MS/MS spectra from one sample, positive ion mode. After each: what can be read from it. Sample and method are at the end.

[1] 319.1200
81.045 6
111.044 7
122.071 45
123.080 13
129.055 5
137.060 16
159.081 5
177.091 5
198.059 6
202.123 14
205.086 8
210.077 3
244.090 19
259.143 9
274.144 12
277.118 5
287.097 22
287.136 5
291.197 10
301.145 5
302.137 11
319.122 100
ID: Small ions: 129.055 C6H9O3+, 122.071 C6H8N3+, 111.044 C6H7O2+, 81.045 C4H5N2+. Retention time: 294 s.

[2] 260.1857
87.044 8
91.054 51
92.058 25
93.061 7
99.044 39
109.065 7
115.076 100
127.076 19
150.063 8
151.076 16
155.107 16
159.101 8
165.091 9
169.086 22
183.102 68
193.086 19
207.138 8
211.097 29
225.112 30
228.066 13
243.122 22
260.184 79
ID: Small ions: 155.107 C9H15O2+, 127.076 C7H11O2+, 115.076 C6H11O2+, 99.044 C5H7O2+, 87.044 C4H7O2+. Formula candidates: C13H26NO4+, score 0.20. Retention time: 352 s.

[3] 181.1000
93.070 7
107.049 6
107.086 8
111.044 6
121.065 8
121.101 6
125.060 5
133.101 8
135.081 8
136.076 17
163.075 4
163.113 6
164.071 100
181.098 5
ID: Small ions: 133.101 C10H13+, 107.086 C8H11+, 93.070 C7H9+. Retention time: 272 s.

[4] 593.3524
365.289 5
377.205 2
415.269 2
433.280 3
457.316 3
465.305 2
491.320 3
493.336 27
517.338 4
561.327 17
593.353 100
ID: Tentative composition C28H50N4NaO8+. Another ion of the same compound would help confirm this. Retention time: 317 s.
Annotated peaks: 465.305 C22H42N4NaO5+; 491.320 C24H44N4NaO5+; 493.336 C24H46N4NaO5+; 561.327 C27H46N4NaO7+ loss of CH4O; 593.353 precursor

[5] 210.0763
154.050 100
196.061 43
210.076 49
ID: C10H12NO4+; most likely C10H11NO4 as [M+H]+. No structure assigned. Retention time: 342 s.
Annotated peaks: 154.050 C7H8NO3+ loss of C3H4O; 196.061 C9H10NO4+ loss of CH2; 210.076 precursor

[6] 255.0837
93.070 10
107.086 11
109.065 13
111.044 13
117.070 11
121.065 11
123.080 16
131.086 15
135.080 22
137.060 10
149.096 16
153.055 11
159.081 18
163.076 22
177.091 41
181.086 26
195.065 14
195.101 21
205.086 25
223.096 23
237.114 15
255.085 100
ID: Tentative composition C10H16NaO6+. Retention time: 304 s.
Annotated peaks: 93.070 C7H9+; 107.086 C8H11+; 109.065 C7H9O+; 111.044 C6H7O2+; 117.070 C9H9+; 121.065 C8H9O+; 123.080 C8H11O+; 135.080 C9H11O+; 137.060 C8H9O2+; 153.055 C8H9O3+; 163.076 C10H11O2+ loss of H5NaO4; 181.086 C10H13O3+ loss of H3NaO3; 195.065 C10H11O4+ loss of H5NaO2; 255.085 precursor

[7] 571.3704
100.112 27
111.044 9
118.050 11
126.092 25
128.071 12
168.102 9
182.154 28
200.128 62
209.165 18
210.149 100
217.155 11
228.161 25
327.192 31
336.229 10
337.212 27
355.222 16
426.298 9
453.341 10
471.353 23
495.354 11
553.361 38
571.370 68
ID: C28H51N4O8+; most likely C28H50N4O8 as [M+H]+. No structure assigned. Retention time: 317 s.
Annotated peaks: 100.112 C6H14N+; 111.044 C6H7O2+; 118.050 C4H8NO3+; 126.092 C7H12NO+; 128.071 C6H10NO2+; 168.102 C9H14NO2+; 182.154 C11H20NO+; 200.128 C10H18NO3+; 209.165 C12H21N2O+; 210.149 C12H20NO2+; 217.155 C10H21N2O3+; 228.161 C12H22NO3+; 327.192 C16H27N2O5+; 336.229 C18H30N3O3+; 337.212 C18H29N2O4+; 355.222 C18H31N2O5+; 426.298 C22H40N3O5+; 471.353 C24H47N4O5+; 495.354 C26H47N4O5+ loss of C2H4O3; 553.361 C28H49N4O7+ loss of H2O; 571.370 precursor
Structure candidates for C28H50N4O8 [M+H]+, most likely first: 0.37 CC(C)C(NC(=O)C(NC(=O)CCCCCCC(=O)NC(C(=O)NC(C(=O)O)C(C)C)C(C)C)C(C)C)C(=O)O; 0.63 something else

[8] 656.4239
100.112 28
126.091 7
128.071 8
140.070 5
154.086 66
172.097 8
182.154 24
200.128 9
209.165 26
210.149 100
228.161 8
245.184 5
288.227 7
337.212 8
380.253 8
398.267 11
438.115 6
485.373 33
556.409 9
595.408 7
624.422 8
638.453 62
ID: Small ions: 172.097 C8H14NO3+, 154.086 C8H12NO2+, 128.071 C6H10NO2+, 126.091 C7H12NO+, 100.112 C6H14N+. Retention time: 327 s.

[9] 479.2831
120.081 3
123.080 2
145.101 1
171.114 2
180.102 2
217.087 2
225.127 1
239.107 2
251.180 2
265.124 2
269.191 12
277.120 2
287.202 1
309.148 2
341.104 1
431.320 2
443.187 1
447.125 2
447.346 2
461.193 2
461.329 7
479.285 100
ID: Small ions: 145.101 C11H13+, 123.080 C8H11O+, 120.081 C8H10N+. Retention time: 310 s.

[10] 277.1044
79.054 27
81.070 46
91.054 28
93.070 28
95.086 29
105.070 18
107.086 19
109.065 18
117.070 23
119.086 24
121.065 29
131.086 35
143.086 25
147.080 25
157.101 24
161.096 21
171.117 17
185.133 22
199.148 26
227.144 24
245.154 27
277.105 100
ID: Tentative composition C13H18NaO5+. Retention time: 358 s.
Annotated peaks: 79.054 C6H7+; 81.070 C6H9+; 91.054 C7H7+; 93.070 C7H9+; 95.086 C7H11+; 105.070 C8H9+; 107.086 C8H11+; 109.065 C7H9O+; 117.070 C9H9+; 119.086 C9H11+; 121.065 C8H9O+; 131.086 C10H11+; 143.086 C11H11+; 147.080 C10H11O+; 157.101 C12H13+; 161.096 C11H13O+; 277.105 precursor

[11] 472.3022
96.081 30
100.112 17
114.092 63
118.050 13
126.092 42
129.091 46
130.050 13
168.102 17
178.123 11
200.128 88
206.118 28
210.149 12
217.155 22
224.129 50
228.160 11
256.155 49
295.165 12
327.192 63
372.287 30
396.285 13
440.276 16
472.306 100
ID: Mass differences fit CH4O to 440.276. Formula candidates: C23H42N3O7+, score 0.69. Top candidate: [M+H]+ of C23H41N3O7. If C23H42N3O7+: main product ions: 440.276 C22H38N3O6+, 396.285 C21H38N3O4+, 372.287 C19H38N3O4+, 327.192 C16H27N2O5+, 295.165 C15H23N2O4+, 256.155 C13H22NO4+, 228.160 C12H22NO3+, 224.129 C12H18NO3+, 217.155 C10H21N2O3+, 210.149 C12H20NO2+, 206.118 C12H16NO2+, 200.128 C10H18NO3+, 178.123 C11H16NO+, 168.102 C9H14NO2+, 130.050 C5H8NO3+, 129.091 C7H13O2+, 126.092 C7H12NO+, 118.050 C4H8NO3+, 114.092 C6H12NO+, 100.112 C6H14N+, 96.081 C6H10N+. Retention time: 351 s.

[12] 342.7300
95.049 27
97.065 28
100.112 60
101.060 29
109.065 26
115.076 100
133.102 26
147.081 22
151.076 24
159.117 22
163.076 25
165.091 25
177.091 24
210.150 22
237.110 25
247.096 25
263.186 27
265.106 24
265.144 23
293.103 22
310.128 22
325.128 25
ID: Small ions: 133.102 C10H13+, 115.076 C6H11O2+, 109.065 C7H9O+, 101.060 C5H9O2+, 100.112 C6H14N+, 97.065 C6H9O+, 95.049 C6H7O+. Retention time: 338 s.

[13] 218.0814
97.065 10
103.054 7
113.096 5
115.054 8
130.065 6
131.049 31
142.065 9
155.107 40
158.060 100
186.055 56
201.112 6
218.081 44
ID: C12H12NO3+; most likely C12H11NO3 as [M+H]+. No structure assigned. Retention time: 261 s.
Annotated peaks: 97.065 C6H9O+; 103.054 C8H7+; 115.054 C9H7+; 130.065 C9H8N+ loss of C3H4O3; 131.049 C9H7O+ loss of C3H5NO2; 142.065 C10H8N+ loss of C2H4O3; 158.060 C10H8NO+ loss of C2H4O2; 186.055 C11H8NO2+ loss of CH4O; 218.081 precursor
Structure candidates for C12H11NO3 [M+H]+, most likely first: 0.26 methyl N-(7-hydroxynaphthalen-1-yl)carbamate, COC(=O)Nc1cccc2ccc(O)cc12; 0.74 something else

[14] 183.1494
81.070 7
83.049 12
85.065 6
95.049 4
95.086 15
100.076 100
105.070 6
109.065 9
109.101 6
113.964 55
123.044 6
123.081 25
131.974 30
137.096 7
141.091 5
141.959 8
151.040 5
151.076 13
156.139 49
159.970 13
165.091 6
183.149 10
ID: C10H19N2O+; most likely C10H18N2O as [M+H]+. No structure assigned. Retention time: 355 s.
Annotated peaks: 81.070 C6H9+; 83.049 C5H7O+; 85.065 C5H9O+ loss of C5H10N2; 95.049 C6H7O+ loss of C4H12N2; 95.086 C7H11+ loss of C3H8N2O; 100.076 C5H10NO+ loss of C5H9N; 105.070 C8H9+ loss of C2H10N2O; 109.065 C7H9O+ loss of C3H10N2; 109.101 C8H13+ loss of C2H6N2O; 123.081 C8H11O+ loss of C2H8N2; 137.096 C9H13O+ loss of CH6N2; 156.139 C9H18NO+ loss of HCN; 183.149 precursor

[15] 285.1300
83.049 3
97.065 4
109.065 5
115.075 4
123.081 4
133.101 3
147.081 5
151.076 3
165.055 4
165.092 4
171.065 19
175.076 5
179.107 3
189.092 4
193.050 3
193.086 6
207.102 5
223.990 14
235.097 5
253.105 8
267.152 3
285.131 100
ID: Small ions: 133.101 C10H13+, 123.081 C8H11O+, 115.075 C6H11O2+, 109.065 C7H9O+, 97.065 C6H9O+, 83.049 C5H7O+. Retention time: 337 s.

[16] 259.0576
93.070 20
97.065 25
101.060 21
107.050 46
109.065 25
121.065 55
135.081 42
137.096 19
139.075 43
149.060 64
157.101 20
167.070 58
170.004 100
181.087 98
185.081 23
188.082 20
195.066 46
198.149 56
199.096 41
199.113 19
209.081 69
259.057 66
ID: Small ions: 135.081 C9H11O+, 121.065 C8H9O+, 109.065 C7H9O+, 107.050 C7H7O+, 101.060 C5H9O2+, 93.070 C7H9+. Retention time: 320 s.

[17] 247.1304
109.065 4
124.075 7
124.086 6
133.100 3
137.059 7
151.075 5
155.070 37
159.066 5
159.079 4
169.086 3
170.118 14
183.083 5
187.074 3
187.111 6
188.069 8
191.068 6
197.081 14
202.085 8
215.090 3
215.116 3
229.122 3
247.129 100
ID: Mass differences fit C4H8 to 191.068. Small ions: 170.118 C9H16NO2+, 159.066 C7H11O4+, 155.070 C8H11O3+, 124.086 C6H10N3+, 109.065 C7H9O+. Retention time: 289 s.

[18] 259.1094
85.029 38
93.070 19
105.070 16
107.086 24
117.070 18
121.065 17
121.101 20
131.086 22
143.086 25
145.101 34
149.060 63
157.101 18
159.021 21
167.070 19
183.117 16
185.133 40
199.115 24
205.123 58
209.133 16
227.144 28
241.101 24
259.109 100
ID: Small ions: 157.101 C12H13+, 145.101 C11H13+, 143.086 C11H11+, 131.086 C10H11+, 121.101 C9H13+, 117.070 C9H9+, 107.086 C8H11+, 105.070 C8H9+, 93.070 C7H9+, 85.029 C4H5O2+. Retention time: 357 s.

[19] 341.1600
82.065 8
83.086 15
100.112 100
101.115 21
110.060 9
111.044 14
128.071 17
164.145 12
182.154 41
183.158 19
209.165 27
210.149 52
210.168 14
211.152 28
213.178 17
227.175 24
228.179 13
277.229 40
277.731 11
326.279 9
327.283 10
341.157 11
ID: Small ions: 128.071 C6H10NO2+, 111.044 C6H7O2+, 110.060 C6H8NO+, 100.112 C6H14N+, 83.086 C6H11+, 82.065 C5H8N+. Retention time: 322 s.

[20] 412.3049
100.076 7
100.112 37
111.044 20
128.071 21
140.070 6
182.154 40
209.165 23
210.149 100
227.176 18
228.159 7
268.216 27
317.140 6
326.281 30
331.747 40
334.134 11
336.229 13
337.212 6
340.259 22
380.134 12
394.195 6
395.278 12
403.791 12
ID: Mass differences fit NH3 to 395.278. Small ions: 128.071 C6H10NO2+, 111.044 C6H7O2+, 100.112 C6H14N+, 100.076 C5H10NO+. Retention time: 303 s.

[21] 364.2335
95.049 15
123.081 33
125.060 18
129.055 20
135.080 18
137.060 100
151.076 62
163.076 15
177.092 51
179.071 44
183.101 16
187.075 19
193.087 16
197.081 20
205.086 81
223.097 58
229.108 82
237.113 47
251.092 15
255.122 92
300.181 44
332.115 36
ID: Small ions: 151.076 C9H11O2+, 137.060 C8H9O2+, 135.080 C9H11O+, 129.055 C6H9O3+, 125.060 C7H9O2+, 123.081 C8H11O+, 95.049 C6H7O+. Retention time: 312 s.

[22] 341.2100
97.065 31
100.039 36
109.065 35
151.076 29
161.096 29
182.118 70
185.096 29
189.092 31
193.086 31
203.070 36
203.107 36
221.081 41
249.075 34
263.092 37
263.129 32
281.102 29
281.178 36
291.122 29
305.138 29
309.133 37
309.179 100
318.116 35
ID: Small ions: 109.065 C7H9O+, 100.039 C4H6NO2+, 97.065 C6H9O+. Retention time: 347 s.

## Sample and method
Sample origin: Pseudo-nitzschia delicatissima
Mass spectrometer: Q-Exactive
Material: culture dissolved organic matter
Extract: unfiltered
Dataset: Pseudonitzschia Metabolomes
